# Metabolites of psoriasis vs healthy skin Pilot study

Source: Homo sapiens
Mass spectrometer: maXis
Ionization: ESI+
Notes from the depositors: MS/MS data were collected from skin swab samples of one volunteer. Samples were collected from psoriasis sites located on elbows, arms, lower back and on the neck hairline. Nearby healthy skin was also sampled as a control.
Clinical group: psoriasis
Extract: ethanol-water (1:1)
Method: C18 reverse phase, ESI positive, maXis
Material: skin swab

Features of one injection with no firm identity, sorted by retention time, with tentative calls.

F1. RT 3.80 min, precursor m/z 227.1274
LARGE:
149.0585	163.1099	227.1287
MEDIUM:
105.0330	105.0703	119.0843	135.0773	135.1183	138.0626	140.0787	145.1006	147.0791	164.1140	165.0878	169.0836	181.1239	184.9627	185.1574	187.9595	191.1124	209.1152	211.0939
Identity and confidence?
Ion formula C12H19O4+; adduct and structure open. This scan alone may not settle the call.

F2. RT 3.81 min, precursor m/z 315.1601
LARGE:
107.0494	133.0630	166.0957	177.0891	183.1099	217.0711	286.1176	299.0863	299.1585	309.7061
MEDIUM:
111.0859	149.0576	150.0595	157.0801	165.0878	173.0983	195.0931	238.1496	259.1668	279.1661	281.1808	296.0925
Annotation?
Best ion formula, uncertain: C19H23O4+. Much of the strong signal is not assigned to this ion.

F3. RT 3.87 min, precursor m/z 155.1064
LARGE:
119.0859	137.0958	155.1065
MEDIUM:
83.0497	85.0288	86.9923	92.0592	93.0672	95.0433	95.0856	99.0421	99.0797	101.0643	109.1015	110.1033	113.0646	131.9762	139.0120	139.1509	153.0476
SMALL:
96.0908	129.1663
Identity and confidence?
Ion formula C9H15O2+; adduct and structure open.

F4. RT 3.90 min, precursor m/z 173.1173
LARGE:
155.1070 [C9H15O2+ (H2O lost)]	156.1093
MEDIUM:
85.0307	93.0691 [C7H9+ (C2H8O3 lost)]	95.0841	101.0599 [C5H9O2+ (C4H8O lost)]	109.0608	109.1005 [C8H13+ (CH2O2 + H2O lost)]	114.0918	119.0863 [C9H11+ (3 H2O lost)]	127.0199	132.9784	133.0587	173.1167 [C9H17O3+ precursor]
SMALL:
137.1019	137.8268	155.8542	155.9063
Which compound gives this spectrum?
Ion C9H17O3+, likely [M+H]+ of C9H16O3; structure open. This scan alone may not settle the call.
Candidates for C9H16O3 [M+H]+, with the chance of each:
- 4-oxononanoic acid, CCCCCC(=O)CCC(=O)O (0.18)
- 6-(2-hydroxybutyl)oxan-2-one, CCC(O)CC1CCCC(=O)O1 (0.05)
- not listed (0.77)

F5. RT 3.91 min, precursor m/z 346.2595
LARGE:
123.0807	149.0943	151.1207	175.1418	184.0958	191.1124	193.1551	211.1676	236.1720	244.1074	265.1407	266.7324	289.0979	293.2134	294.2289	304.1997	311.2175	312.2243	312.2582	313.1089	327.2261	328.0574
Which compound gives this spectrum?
Best ion formula, uncertain: C18H36NO5+. This scan alone may not settle the call. Much of the strong signal is not assigned to this ion.

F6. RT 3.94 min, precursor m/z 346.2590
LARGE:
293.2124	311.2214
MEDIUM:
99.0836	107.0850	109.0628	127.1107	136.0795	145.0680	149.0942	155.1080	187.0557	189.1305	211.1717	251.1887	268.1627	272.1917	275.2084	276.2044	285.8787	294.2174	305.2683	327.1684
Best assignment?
Best ion formula, uncertain: C18H36NO5+. Much of the strong signal is not assigned to this ion.

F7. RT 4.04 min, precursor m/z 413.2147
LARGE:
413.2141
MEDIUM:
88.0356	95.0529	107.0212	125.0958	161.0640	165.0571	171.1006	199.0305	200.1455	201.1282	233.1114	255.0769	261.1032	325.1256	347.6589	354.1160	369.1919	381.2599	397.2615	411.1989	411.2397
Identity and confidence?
Ion formula C19H34NaO8+; adduct and structure open. This ion alone may not settle the call.

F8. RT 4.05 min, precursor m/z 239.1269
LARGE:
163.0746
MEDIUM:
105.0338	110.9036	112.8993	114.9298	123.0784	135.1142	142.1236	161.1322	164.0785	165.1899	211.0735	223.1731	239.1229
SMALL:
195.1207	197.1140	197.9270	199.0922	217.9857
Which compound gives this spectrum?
Ion formula C13H19O4+; adduct and structure open. This scan alone may not settle the call.

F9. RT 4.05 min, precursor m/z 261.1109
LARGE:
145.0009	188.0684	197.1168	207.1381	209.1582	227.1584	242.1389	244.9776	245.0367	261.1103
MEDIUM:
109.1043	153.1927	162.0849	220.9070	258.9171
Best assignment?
Best ion formula, uncertain: C13H18NaO4+. This scan alone may not settle the call. Much of the strong signal is not assigned to this ion.

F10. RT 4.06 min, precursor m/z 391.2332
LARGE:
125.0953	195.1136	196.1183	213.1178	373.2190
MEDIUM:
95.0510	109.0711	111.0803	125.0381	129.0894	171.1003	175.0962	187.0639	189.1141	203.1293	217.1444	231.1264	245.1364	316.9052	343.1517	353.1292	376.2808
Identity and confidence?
Best ion formula, uncertain: C19H35O8+. Much of the strong signal is not assigned to this ion.

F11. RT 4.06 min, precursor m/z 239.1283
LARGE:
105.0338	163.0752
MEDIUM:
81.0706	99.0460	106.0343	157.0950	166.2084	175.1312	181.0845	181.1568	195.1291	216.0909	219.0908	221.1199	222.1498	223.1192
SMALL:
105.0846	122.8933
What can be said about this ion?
Best ion formula, uncertain: C13H19O4+.

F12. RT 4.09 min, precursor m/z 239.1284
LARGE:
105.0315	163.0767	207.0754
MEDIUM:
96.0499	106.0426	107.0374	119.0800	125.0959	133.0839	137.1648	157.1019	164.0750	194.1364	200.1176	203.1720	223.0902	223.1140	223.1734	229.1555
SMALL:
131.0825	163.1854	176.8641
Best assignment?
Ion formula C13H19O4+; adduct and structure open. This scan alone may not settle the call. Much of the strong signal is not assigned to this ion.

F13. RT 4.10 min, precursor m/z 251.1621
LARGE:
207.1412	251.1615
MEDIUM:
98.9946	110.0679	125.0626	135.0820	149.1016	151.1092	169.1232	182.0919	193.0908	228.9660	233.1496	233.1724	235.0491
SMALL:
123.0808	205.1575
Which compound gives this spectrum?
Precursor loses CH2O2 to 205.1575.

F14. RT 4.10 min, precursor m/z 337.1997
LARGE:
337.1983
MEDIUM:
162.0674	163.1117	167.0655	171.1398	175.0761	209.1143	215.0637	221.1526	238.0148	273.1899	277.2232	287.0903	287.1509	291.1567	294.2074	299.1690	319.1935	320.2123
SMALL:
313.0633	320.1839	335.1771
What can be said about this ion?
Precursor loses C2H6O to 291.1567. Fragments with one fitting formula: 163.1117 C11H15O+.

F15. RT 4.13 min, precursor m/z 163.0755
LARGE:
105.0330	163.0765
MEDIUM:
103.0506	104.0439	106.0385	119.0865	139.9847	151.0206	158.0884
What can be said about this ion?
Ion formula C10H11O2+; adduct and structure open. This scan alone may not settle the call.

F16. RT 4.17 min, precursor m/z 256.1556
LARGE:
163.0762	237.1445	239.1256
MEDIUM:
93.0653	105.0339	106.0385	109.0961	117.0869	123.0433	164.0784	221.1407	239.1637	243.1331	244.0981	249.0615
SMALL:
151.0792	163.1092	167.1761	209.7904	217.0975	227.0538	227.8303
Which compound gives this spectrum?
Ion formula C13H22NO4+; adduct and structure open. This scan alone may not settle the call.

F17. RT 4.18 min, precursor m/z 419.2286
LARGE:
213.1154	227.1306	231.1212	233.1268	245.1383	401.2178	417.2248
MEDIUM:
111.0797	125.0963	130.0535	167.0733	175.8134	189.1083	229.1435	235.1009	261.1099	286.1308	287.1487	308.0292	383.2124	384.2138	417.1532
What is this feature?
Best ion formula, uncertain: C20H35O9+. This scan alone may not settle the call. Much of the strong signal is not assigned to this ion.

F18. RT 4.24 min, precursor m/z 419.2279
LARGE:
213.1124 [C11H17O4+]	227.1268 [C12H19O4+ (C8H16O5 lost)]	231.1202	245.1381 [C12H21O5+ (C8H14O4 lost)]	401.2177 [C20H33O8+ (H2O lost)]
MEDIUM:
97.1003 [C7H13+]	125.0981	157.0849	175.0937	183.0589	214.1144	217.1426 [C11H21O4+]	246.1461	352.1477	369.2275	383.2051 [C20H31O7+ (2 H2O lost)]	387.2398	402.2278
SMALL:
121.0842	228.1363	261.1067	263.0860
Annotation?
Best ion formula, uncertain: C20H35O9+.

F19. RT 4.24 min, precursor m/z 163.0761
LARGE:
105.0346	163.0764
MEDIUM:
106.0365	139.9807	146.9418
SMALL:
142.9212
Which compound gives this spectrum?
Ion formula C10H11O2+; adduct and structure open. This scan alone may not settle the call.

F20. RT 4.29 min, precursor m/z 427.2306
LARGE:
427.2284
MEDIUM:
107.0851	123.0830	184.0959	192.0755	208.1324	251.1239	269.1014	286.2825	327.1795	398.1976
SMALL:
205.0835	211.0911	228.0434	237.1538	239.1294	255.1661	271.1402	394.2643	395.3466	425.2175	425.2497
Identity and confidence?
Ion formula C20H36NaO8+; adduct and structure open. This ion alone may not settle the call.

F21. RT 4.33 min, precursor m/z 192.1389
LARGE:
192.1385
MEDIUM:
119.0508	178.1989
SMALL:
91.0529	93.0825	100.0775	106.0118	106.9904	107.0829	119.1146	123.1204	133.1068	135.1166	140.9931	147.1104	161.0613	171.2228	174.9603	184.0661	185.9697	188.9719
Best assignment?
Ion formula C12H18NO+; adduct and structure open. This scan alone may not settle the call.

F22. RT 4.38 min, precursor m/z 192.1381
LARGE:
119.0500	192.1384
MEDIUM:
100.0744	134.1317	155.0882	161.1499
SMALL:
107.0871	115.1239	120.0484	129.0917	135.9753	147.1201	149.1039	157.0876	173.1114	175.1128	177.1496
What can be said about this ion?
Ion formula C12H18NO+; adduct and structure open.
